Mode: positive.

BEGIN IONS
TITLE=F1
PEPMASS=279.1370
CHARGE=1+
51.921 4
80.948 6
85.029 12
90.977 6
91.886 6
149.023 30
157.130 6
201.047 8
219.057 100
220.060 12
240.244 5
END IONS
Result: By mass alone: 85.029 C4H5O2+. Candidate ion formulas, none certain: C11H23N2O4S+, score 0.39. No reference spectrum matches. Retention time: 135 s.

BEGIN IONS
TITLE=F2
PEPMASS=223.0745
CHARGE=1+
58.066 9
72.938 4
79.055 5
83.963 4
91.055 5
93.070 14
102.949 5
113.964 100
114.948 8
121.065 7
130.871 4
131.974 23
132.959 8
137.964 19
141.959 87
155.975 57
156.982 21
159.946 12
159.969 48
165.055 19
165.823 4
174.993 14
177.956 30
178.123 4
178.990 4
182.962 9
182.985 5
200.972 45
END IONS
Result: By mass alone: 121.065 C8H9O+, 93.070 C7H9+. Formula: undetermined. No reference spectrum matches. Retention time: 135 s.

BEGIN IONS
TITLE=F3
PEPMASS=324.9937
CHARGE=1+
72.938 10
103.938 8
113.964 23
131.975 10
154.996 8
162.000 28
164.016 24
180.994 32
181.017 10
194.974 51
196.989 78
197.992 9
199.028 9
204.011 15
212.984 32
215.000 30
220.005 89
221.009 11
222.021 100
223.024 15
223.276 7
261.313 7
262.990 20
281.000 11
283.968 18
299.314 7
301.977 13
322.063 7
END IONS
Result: Likely iron adduct ion: FeC11H13N2O4S+. Retention time: 136 s.

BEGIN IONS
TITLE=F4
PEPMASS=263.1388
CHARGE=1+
70.066 100 C4H8N+
70.887 6
73.028 5 C3H5O2+
80.948 18
93.918 5
93.994 5
95.057 6
128.954 22
133.120 6
135.003 7
153.926 6
164.921 7
217.782 6
253.252 6
263.138 27 precursor
END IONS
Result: [M+H]+ of C14H18N2O3; probably Prolylyphenylalanine, O=C(O)C(Cc1ccccc1)NC(=O)C1CCCN1 or a near isomer. Retention time: 139 s.
Possible structures for C14H18N2O3 [M+H]+ (probability): Prolylyphenylalanine, O=C(O)C(Cc1ccccc1)NC(=O)C1CCCN1 (0.73) | not listed (0.27)

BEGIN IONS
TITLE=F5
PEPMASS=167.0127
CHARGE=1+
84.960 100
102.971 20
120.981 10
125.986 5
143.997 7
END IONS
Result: Reads as inorganic or metal-containing ion. Retention time: 141 s.

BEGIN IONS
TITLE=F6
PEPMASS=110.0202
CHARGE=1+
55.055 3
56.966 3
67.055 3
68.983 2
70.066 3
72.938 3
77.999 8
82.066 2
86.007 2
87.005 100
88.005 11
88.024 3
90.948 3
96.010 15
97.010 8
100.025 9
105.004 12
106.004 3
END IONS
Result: Likely magnesium adduct ion: MgC2H4N3O+. Retention time: 141 s.

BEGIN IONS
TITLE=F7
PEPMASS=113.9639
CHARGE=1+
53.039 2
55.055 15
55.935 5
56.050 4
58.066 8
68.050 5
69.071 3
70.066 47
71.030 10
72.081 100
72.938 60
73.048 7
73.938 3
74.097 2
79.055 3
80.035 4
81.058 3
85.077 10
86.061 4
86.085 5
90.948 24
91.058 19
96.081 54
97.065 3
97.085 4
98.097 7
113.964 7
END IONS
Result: Likely iron adduct ion: FeC2H4NO+. This scan alone may not settle the call. Retention time: 144 s.

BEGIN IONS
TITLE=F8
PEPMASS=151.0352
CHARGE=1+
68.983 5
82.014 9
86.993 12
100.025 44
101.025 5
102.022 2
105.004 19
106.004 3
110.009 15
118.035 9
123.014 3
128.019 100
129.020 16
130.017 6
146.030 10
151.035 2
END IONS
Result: Likely magnesium adduct ion: MgC5H7N2O2+. Retention time: 145 s.

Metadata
Species: Homo sapiens
Acquired on: Q Exactive
Material: blood plasma
Dataset: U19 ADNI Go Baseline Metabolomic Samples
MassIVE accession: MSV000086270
